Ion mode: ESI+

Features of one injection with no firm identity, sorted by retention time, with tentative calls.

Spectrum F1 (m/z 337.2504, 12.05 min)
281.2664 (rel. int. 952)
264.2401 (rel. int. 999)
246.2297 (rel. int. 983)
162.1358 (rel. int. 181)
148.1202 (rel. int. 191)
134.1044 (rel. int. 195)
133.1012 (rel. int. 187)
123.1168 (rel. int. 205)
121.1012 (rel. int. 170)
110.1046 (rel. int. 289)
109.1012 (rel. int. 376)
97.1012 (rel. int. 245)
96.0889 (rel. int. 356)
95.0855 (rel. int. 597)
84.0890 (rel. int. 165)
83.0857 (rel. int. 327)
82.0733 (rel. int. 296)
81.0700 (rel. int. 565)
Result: Fragments with one fitting formula: 133.1012 C10H13+, 123.1168 C9H15+, 121.1012 C9H13+, 109.1012 C8H13+, 97.1012 C7H13+, 95.0855 C7H11+, 83.0857 C6H11+, 81.0700 C6H9+. No confident formula. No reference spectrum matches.

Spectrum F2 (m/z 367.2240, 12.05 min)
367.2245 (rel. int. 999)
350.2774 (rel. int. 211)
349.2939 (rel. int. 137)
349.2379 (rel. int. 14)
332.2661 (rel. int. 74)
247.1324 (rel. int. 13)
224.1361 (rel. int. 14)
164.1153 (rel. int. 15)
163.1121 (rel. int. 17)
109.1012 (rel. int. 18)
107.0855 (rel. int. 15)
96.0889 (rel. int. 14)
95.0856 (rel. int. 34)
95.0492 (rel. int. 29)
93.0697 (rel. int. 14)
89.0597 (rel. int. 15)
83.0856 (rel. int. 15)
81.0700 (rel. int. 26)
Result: Composition C22H32NaO3+; not identified further. Another ion of the same compound would help confirm this.

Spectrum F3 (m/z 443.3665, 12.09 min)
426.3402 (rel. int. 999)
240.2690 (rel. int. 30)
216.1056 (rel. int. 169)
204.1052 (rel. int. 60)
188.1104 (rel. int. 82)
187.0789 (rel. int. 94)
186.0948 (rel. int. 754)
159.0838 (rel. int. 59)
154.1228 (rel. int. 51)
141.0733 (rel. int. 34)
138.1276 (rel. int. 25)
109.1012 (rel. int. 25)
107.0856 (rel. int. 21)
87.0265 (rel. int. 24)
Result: Losses from the precursor: NH3 to 426.3402. Ranked ion formulas (unconfirmed): C25H51N2O2S+, score 0.65. If right, neutral C25H50N2O2S, [M+H]+. Under C25H51N2O2S+: fragments: 426.3402 C25H48NO2S+, 216.1056 C10H18NO2S+, 204.1052 C9H18NO2S+, 188.1104 C9H18NOS+, 187.0789 C9H15O2S+, 186.0948 C9H16NOS+, 159.0838 C8H15OS+, 154.1228 C9H16NO+. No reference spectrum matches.

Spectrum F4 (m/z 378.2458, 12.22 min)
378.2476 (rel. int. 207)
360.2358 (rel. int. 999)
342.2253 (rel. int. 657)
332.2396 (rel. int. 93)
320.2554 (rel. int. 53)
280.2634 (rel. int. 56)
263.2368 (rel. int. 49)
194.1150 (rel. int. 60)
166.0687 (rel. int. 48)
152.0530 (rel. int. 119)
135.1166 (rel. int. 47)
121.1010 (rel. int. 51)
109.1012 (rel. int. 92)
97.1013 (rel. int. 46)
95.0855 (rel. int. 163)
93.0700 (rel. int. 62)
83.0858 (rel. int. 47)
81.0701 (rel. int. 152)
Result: Ion formula probably C22H36NO2S+.
Peak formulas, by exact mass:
  m/z 81.0701 C6H9+
  m/z 83.0858 C6H11+
  m/z 93.0700 C7H9+
  m/z 95.0855 C7H11+
  m/z 97.1013 C7H13+
  m/z 109.1012 C8H13+
  m/z 121.1010 C9H13+
  m/z 135.1166 C10H15+
  m/z 152.0530 C8H10NS+
  m/z 166.0687 C9H12NS+
  m/z 263.2368 C18H31O+
  m/z 280.2634 C18H34NO+
  m/z 332.2396 C21H34NS+
  m/z 342.2253 C22H32NS+
  m/z 360.2358 C22H34NOS+
  m/z 378.2476 C22H36NO2S+ precursor

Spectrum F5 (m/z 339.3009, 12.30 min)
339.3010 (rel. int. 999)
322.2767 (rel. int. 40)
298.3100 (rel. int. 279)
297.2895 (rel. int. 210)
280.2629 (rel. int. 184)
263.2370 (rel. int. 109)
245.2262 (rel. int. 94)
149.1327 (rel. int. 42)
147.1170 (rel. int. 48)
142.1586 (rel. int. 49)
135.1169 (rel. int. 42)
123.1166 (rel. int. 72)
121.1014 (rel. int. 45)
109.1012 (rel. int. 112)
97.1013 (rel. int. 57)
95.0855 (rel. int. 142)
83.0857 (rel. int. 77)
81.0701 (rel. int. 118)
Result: Composition C20H39N2O2+; not identified further.
Peak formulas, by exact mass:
  m/z 81.0701 C6H9+
  m/z 83.0857 C6H11+
  m/z 95.0855 C7H11+
  m/z 97.1013 C7H13+
  m/z 109.1012 C8H13+
  m/z 121.1014 C9H13+
  m/z 123.1166 C9H15+
  m/z 135.1169 C10H15+
  m/z 142.1586 C9H20N+
  m/z 147.1170 C11H15+
  m/z 149.1327 C11H17+
  m/z 245.2262 C18H29+
  m/z 263.2370 C18H31O+
  m/z 280.2629 C18H34NO+
  m/z 297.2895 C18H37N2O+
  m/z 339.3010 C20H39N2O2+ precursor

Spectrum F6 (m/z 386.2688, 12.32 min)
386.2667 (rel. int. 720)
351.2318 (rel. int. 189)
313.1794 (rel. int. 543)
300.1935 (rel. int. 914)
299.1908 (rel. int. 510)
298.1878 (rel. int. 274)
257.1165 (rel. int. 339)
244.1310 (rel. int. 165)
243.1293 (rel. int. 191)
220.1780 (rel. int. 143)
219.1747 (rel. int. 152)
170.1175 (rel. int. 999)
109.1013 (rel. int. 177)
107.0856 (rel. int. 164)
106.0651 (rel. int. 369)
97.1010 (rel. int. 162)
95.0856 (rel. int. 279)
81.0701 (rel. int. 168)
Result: Ion formula probably C24H36NO3+.
Peak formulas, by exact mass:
  m/z 81.0701 C6H9+
  m/z 95.0856 C7H11+
  m/z 97.1010 C7H13+
  m/z 106.0651 C7H8N+
  m/z 107.0856 C8H11+
  m/z 109.1013 C8H13+
  m/z 170.1175 C9H16NO2+
  m/z 219.1747 C15H23O+
  m/z 257.1165 C16H17O3+
  m/z 313.1794 C20H25O3+
  m/z 351.2318 C24H31O2+
  m/z 386.2667 C24H36NO3+ precursor

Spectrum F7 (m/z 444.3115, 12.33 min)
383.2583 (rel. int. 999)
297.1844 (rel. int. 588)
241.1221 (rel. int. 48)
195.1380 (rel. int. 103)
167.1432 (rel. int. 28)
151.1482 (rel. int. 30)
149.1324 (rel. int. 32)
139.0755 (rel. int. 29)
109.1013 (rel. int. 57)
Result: Ion formula probably C27H42NO4+.
Peak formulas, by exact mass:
  m/z 109.1013 C8H13+
  m/z 195.1380 C12H19O2+
  m/z 241.1221 C16H17O2+
  m/z 297.1844 C20H25O2+
  m/z 383.2583 C25H35O3+

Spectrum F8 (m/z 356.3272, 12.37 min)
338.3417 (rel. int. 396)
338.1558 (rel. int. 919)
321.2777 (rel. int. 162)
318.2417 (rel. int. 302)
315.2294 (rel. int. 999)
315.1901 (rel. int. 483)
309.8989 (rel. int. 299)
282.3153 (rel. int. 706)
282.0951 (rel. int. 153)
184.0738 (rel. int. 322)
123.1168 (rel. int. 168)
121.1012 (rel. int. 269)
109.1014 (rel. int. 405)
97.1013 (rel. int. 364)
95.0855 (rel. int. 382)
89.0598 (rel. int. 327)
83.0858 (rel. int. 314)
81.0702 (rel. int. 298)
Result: Fragments with one fitting formula: 123.1168 C9H15+, 121.1012 C9H13+, 109.1014 C8H13+, 97.1013 C7H13+, 95.0855 C7H11+, 89.0598 C4H9O2+, 83.0858 C6H11+, 81.0702 C6H9+. No confident formula. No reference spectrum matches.

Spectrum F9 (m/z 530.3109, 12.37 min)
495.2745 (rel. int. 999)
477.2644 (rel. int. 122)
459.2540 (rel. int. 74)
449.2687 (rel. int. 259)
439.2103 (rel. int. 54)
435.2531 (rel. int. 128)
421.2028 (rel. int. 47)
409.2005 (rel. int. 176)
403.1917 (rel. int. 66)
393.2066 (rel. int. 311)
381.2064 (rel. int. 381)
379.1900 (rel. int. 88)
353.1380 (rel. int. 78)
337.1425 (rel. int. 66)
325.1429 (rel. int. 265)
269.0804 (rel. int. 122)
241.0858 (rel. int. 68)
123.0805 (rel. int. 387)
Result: Ion formula probably C30H44NO7+.
Ranked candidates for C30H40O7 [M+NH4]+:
  Gibbosic acid N, CC(=CC(=O)CC(C)C(=O)O)C1CC(O)C2(C)C1(C)C(=O)C=C1C3(C)CCC(=O)C(C)(C)C3CC3OC132, p=0.10
  other, p=0.90
Peak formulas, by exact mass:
  m/z 123.0805 C8H11O+
  m/z 241.0858 C15H13O3+
  m/z 269.0804 C16H13O4+
  m/z 325.1429 C20H21O4+
  m/z 381.2064 C24H29O4+
  m/z 435.2531 C28H35O4+
  m/z 449.2687 C29H37O4+
  m/z 459.2540 C30H35O4+
  m/z 477.2644 C30H37O5+
  m/z 495.2745 C30H39O6+

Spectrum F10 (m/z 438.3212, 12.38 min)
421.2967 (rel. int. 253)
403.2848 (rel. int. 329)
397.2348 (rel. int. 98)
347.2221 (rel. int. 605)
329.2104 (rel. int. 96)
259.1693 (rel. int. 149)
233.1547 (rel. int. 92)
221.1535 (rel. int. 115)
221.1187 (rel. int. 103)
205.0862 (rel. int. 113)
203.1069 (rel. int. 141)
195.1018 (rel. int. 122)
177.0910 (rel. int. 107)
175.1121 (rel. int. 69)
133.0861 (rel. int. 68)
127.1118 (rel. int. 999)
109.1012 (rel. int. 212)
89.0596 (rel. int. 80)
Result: C25H44NO5+; most likely C25H40O5 as [M+NH4]+. No structure assigned.
Peak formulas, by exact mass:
  m/z 109.1012 C8H13+
  m/z 127.1118 C8H15O+
  m/z 175.1121 C12H15O+
  m/z 177.0910 C11H13O2+
  m/z 195.1018 C11H15O3+
  m/z 203.1069 C13H15O2+
  m/z 205.0862 C12H13O3+
  m/z 221.1187 C16H15N+•
  m/z 221.1535 C14H21O2+
  m/z 233.1547 C15H21O2+
  m/z 403.2848 C25H39O4+
  m/z 421.2967 C25H41O5+

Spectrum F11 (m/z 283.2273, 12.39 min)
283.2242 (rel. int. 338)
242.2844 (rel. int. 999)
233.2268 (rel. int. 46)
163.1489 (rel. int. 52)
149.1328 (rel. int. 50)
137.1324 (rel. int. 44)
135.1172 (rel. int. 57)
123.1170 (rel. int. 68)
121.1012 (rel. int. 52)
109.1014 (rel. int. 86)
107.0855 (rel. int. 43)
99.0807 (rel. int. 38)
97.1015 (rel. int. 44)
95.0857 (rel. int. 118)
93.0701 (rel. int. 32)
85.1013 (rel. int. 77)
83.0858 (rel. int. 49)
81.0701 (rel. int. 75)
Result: Ion formula probably C17H31O3+. Some main peaks are unassigned, so the spectrum may be mixed.

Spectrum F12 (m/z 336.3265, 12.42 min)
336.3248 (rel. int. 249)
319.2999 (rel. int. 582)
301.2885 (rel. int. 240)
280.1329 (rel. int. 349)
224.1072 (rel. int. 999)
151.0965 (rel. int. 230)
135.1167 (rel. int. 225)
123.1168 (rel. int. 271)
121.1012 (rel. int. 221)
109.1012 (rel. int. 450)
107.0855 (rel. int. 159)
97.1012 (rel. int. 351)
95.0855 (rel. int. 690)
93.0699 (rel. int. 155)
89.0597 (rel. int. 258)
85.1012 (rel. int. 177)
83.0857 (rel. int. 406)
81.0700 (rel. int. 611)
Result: Composition C22H42NO+; not identified further.
Peak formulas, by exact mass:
  m/z 81.0700 C6H9+
  m/z 83.0857 C6H11+
  m/z 85.1012 C6H13+
  m/z 93.0699 C7H9+
  m/z 95.0855 C7H11+
  m/z 97.1012 C7H13+
  m/z 107.0855 C8H11+
  m/z 109.1012 C8H13+
  m/z 121.1012 C9H13+
  m/z 123.1168 C9H15+
  m/z 135.1167 C10H15+
  m/z 301.2885 C22H37+
  m/z 319.2999 C22H39O+
  m/z 336.3248 C22H42NO+ precursor

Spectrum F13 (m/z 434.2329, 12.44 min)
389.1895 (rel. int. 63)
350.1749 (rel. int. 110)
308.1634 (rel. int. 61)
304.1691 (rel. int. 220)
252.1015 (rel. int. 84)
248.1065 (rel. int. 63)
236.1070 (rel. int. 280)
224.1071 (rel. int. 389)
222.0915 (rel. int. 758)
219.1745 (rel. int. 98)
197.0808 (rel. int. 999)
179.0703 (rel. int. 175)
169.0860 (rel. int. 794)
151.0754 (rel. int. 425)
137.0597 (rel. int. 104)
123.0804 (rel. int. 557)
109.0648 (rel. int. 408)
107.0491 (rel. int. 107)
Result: Ranked ion formulas (unconfirmed): C27H32NO4+, score 0.75. If right, neutral C27H31NO4, [M+H]+. Under C27H32NO4+: fragment formulas: 350.1749 C22H24NO3+, 308.1634 C20H22NO2+, 304.1691 C21H22NO+, 252.1015 C16H14NO2+, 248.1065 C17H14NO+, 236.1070 C16H14NO+, 224.1071 C15H14NO+, 222.0915 C15H12NO+, 219.1745 C15H23O+, 197.0808 C10H13O4+, 179.0703 C10H11O3+, 169.0860 C9H13O3+, 151.0754 C9H11O2+, 137.0597 C8H9O2+, 123.0804 C8H11O+, 109.0648 C7H9O+, 107.0491 C7H7O+. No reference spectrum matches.

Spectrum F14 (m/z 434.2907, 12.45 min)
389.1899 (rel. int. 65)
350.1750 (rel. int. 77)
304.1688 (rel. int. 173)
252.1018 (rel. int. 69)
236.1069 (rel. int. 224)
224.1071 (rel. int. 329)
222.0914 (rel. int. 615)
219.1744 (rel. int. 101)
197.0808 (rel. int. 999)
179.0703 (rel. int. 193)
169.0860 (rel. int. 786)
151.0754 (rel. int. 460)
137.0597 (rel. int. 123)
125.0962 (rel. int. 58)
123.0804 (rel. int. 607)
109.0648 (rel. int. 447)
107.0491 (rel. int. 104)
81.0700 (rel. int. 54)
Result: Ion formula probably C25H40NO5+.
Peak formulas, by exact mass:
  m/z 81.0700 C6H9+
  m/z 107.0491 C7H7O+
  m/z 109.0648 C7H9O+
  m/z 123.0804 C8H11O+
  m/z 125.0962 C8H13O+
  m/z 137.0597 C8H9O2+
  m/z 151.0754 C9H11O2+
  m/z 169.0860 C9H13O3+
  m/z 179.0703 C10H11O3+
  m/z 197.0808 C10H13O4+
  m/z 219.1744 C15H23O+
  m/z 222.0914 C15H12NO+
  m/z 224.1071 C15H14NO+
  m/z 236.1069 C16H14NO+

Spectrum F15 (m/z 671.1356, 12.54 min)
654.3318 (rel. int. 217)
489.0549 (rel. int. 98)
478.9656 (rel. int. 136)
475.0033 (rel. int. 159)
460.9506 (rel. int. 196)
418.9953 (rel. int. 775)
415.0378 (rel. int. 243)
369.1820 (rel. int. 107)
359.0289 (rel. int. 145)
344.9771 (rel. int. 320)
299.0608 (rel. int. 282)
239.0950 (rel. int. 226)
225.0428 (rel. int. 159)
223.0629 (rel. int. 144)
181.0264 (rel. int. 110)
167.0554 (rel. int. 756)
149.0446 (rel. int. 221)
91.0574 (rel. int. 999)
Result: Reads as siloxane background ion.

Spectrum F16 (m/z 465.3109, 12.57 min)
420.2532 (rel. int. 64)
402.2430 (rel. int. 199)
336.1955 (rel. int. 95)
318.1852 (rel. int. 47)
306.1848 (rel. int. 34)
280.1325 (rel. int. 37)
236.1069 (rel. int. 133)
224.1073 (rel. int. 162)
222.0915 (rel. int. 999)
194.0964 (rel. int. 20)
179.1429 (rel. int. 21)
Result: Ion formula probably C29H41N2O3+.
Peak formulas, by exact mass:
  m/z 222.0915 C15H12NO+
  m/z 224.1073 C15H14NO+
  m/z 236.1069 C16H14NO+
  m/z 318.1852 C22H24NO+
  m/z 336.1955 C22H26NO2+
  m/z 402.2430 C27H32NO2+
  m/z 420.2532 C27H34NO3+

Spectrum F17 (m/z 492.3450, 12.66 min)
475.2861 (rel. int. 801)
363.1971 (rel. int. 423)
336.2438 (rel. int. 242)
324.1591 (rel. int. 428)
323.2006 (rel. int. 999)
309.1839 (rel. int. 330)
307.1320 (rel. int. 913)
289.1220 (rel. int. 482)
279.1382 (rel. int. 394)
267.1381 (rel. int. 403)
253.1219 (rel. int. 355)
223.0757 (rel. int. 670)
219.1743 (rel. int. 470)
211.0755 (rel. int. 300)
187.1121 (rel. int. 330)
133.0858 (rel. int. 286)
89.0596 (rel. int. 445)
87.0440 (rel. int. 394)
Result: Fragments with one fitting formula: 89.0596 C4H9O2+, 87.0440 C4H7O2+. No confident formula. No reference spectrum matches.

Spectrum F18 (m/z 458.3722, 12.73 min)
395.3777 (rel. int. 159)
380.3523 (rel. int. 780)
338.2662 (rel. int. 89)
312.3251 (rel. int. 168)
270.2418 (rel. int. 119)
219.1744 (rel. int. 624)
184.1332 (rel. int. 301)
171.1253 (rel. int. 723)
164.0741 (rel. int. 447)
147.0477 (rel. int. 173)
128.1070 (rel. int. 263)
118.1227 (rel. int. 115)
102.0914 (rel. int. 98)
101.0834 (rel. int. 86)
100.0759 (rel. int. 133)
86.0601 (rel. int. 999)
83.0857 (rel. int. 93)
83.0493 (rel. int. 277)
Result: Fragments with one fitting formula: 128.1070 C7H14NO+, 118.1227 C6H16NO+, 102.0914 C5H12NO+, 100.0759 C5H10NO+, 86.0601 C4H8NO+, 83.0857 C6H11+, 83.0493 C5H7O+. No confident formula. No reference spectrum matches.

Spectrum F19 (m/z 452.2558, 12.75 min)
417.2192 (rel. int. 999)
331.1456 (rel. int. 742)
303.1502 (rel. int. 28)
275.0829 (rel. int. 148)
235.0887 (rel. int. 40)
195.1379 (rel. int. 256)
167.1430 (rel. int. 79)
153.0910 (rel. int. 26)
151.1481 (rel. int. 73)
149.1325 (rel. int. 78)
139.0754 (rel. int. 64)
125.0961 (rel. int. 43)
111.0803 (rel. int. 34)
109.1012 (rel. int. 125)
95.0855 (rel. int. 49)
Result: Losses from the precursor: H2O + NH3 to 417.2192. Fragments with one fitting formula: 151.1481 C11H19+, 149.1325 C11H17+, 109.1012 C8H13+. No confident formula. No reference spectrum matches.

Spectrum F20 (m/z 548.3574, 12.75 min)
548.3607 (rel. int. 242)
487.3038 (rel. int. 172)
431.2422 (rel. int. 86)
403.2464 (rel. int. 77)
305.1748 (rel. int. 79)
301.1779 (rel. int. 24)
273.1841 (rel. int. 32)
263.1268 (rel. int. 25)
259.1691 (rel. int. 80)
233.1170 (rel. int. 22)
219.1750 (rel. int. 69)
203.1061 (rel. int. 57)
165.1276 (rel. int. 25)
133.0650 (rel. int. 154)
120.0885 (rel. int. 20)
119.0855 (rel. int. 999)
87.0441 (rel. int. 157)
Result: Ion formula probably C31H50NO7+.
Peak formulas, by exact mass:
  m/z 87.0441 C4H7O2+
  m/z 119.0855 C9H11+
  m/z 133.0650 C9H9O+
  m/z 203.1061 C13H15O2+
  m/z 219.1750 C15H23O+
  m/z 259.1691 C17H23O2+
  m/z 305.1748 C18H25O4+
  m/z 403.2464 C24H35O5+
  m/z 431.2422 C25H35O6+
  m/z 487.3038 C29H43O6+
  m/z 548.3607 C31H50NO7+ precursor

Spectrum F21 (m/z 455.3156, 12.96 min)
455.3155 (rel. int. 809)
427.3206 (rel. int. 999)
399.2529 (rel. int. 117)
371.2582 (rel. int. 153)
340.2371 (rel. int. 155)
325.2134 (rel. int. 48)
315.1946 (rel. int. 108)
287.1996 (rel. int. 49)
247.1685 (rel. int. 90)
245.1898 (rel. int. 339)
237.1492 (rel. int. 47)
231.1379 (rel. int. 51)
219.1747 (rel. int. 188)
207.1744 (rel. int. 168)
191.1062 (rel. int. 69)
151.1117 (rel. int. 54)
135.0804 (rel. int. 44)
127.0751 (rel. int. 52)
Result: Ion formula probably C29H43O4+.
Peak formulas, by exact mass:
  m/z 127.0751 C7H11O2+
  m/z 135.0804 C9H11O+
  m/z 151.1117 C10H15O+
  m/z 191.1062 C12H15O2+
  m/z 207.1744 C14H23O+
  m/z 219.1747 C15H23O+
  m/z 231.1379 C15H19O2+
  m/z 237.1492 C14H21O3+
  m/z 245.1898 C17H25O+
  m/z 247.1685 C16H23O2+
  m/z 287.1996 C19H27O2+
  m/z 315.1946 C20H27O3+
  m/z 371.2582 C24H35O3+
  m/z 399.2529 C25H35O4+
  m/z 427.3206 C28H43O3+
  m/z 455.3155 C29H43O4+ precursor

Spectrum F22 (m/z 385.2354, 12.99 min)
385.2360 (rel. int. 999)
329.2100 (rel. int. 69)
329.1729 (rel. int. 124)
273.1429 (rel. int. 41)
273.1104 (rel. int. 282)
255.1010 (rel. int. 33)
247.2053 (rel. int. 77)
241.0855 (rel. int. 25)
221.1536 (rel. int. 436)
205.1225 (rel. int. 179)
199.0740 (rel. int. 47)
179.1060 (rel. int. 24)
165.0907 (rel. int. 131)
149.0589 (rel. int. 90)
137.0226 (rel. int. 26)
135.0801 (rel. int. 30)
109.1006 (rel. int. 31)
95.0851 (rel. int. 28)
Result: Losses from the precursor: C4H8 to 329.1729. Fragments with one fitting formula: 109.1006 C8H13+, 95.0851 C7H11+. No confident formula. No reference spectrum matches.

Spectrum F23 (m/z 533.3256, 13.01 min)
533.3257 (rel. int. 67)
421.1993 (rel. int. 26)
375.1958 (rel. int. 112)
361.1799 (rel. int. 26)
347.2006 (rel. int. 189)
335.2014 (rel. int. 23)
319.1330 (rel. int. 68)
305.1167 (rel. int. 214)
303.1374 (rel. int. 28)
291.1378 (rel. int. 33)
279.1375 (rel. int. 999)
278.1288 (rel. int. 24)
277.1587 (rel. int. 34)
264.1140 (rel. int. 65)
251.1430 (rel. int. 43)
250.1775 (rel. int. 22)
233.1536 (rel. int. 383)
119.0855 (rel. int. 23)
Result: Ranked ion formulas (unconfirmed): C34H45O5+, score 0.74. Under C34H45O5+: main product ions: 375.1958 C25H27O3+, 347.2006 C24H27O2+, 319.1330 C21H19O3+, 305.1167 C20H17O3+, 279.1375 C19H19O2+, 251.1430 C18H19O+, 233.1536 C15H21O2+. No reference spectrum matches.

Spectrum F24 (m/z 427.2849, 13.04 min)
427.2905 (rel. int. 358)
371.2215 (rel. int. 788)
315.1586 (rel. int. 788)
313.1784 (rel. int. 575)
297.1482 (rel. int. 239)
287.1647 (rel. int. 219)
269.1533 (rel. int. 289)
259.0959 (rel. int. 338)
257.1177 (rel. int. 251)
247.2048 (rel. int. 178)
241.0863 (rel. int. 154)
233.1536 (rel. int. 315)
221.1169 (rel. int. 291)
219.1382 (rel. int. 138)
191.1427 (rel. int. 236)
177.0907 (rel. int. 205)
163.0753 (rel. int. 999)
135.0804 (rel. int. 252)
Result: Ion formula probably C27H39O4+.
Peak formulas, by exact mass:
  m/z 135.0804 C9H11O+
  m/z 163.0753 C10H11O2+
  m/z 177.0907 C11H13O2+
  m/z 191.1427 C13H19O+
  m/z 219.1382 C14H19O2+
  m/z 221.1169 C13H17O3+
  m/z 233.1536 C15H21O2+
  m/z 241.0863 C15H13O3+
  m/z 247.2048 C17H27O+
  m/z 257.1177 C16H17O3+
  m/z 259.0959 C15H15O4+
  m/z 269.1533 C18H21O2+
  m/z 287.1647 C18H23O3+
  m/z 297.1482 C19H21O3+
  m/z 313.1784 C20H25O3+
  m/z 315.1586 C19H23O4+
  m/z 371.2215 C23H31O4+

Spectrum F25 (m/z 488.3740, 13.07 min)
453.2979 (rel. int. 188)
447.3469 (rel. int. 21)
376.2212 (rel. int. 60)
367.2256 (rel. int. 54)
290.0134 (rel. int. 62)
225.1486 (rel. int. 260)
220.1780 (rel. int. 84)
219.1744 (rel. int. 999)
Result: Ranked ion formulas (unconfirmed): C30H50NO4+, score 0.52. If right, neutral C30H49NO4, [M+H]+. Under C30H50NO4+: fragments: 225.1486 C13H21O3+, 219.1744 C15H23O+. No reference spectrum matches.
